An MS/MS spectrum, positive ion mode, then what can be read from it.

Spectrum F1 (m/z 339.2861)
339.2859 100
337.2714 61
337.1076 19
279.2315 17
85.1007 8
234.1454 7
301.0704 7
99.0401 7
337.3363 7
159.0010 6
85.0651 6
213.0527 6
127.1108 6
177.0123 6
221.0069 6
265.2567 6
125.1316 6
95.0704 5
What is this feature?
Fragments with one fitting formula: 125.1316 C9H17+, 85.1007 C6H13+. It comes off at 596 s.

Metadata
Sample origin: Mus musculus
MS platform: maXis
Treatment: poly I:C, no Streptococcus
Material: feces
Project: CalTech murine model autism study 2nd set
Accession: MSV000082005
